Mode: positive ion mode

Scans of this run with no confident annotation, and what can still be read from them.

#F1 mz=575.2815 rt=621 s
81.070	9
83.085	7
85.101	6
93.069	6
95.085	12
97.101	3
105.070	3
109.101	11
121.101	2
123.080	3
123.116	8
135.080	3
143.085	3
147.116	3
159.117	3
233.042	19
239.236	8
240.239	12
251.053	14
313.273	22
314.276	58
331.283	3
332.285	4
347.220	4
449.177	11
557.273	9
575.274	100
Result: Small ions: 159.117 C12H15+, 147.116 C11H15+, 123.116 C9H15+, 123.080 C8H11O+, 109.101 C8H13+, 105.070 C8H9+, 95.085 C7H11+, 93.069 C7H9+, 85.101 C6H13+, 83.085 C6H11+, 81.070 C6H9+.

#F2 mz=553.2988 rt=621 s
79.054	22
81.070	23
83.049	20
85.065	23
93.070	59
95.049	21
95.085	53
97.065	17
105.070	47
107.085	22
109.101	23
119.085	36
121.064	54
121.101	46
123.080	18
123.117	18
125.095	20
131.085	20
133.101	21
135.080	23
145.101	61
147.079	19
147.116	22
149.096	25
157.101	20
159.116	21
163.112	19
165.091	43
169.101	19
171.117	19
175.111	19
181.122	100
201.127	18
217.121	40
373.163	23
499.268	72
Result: Tentative composition C29H45O10+.
Fragment ions: 499.268: C29H39O7+ (3 H2O lost); 217.121: C14H17O2+; 201.127: C14H17O+; 181.122: C11H17O2+; 175.111: C12H15O+; 171.117: C13H15+; 169.101: C13H13+; 165.091: C10H13O2+; 163.112: C11H15O+; 159.116: C12H15+; 157.101: C12H13+; 149.096: C10H13O+; 147.116: C11H15+; 147.079: C10H11O+; 135.080: C9H11O+; 131.085: C10H11+; 125.095: C8H13O+; 123.117: C9H15+; 123.080: C8H11O+; 121.064: C8H9O+; 119.085: C9H11+; 109.101: C8H13+; 107.085: C8H11+; 105.070: C8H9+; 97.065: C6H9O+; 95.085: C7H11+; 95.049: C6H7O+; 93.070: C7H9+; 85.065: C5H9O+; 83.049: C5H7O+; 81.070: C6H9+; 79.054: C6H7+

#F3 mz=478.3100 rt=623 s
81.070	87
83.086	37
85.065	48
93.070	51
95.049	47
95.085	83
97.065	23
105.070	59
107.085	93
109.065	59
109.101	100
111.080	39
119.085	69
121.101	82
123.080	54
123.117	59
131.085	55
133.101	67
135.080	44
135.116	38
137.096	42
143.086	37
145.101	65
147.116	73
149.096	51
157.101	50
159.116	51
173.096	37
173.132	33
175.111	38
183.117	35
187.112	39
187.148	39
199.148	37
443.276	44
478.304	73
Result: Formula candidates: C34H40NO+ 0.45. Small ions: 173.132 C13H17+, 159.116 C12H15+, 157.101 C12H13+, 149.096 C10H13O+, 147.116 C11H15+, 143.086 C11H11+, 137.096 C9H13O+, 135.116 C10H15+, 135.080 C9H11O+, 131.085 C10H11+, 123.117 C9H15+, 123.080 C8H11O+, 119.085 C9H11+, 111.080 C7H11O+, 109.101 C8H13+, 109.065 C7H9O+, 107.085 C8H11+, 105.070 C8H9+, 97.065 C6H9O+, 95.085 C7H11+, 95.049 C6H7O+, 93.070 C7H9+, 85.065 C5H9O+, 83.086 C6H11+, 81.070 C6H9+.

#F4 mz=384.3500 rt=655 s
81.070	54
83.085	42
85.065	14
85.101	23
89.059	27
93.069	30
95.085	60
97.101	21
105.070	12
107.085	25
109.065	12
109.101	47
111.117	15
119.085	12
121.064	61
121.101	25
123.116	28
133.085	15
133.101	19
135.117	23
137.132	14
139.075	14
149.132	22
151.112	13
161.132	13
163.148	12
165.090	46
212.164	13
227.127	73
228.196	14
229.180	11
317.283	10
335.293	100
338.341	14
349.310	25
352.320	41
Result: Small ions: 163.148 C12H19+, 161.132 C12H17+, 151.112 C10H15O+, 149.132 C11H17+, 137.132 C10H17+, 135.117 C10H15+, 123.116 C9H15+, 121.064 C8H9O+, 119.085 C9H11+, 111.117 C8H15+, 109.101 C8H13+, 109.065 C7H9O+, 107.085 C8H11+, 105.070 C8H9+, 97.101 C7H13+, 95.085 C7H11+, 93.069 C7H9+, 89.059 C4H9O2+, 85.101 C6H13+, 85.065 C5H9O+, 83.085 C6H11+, 81.070 C6H9+.
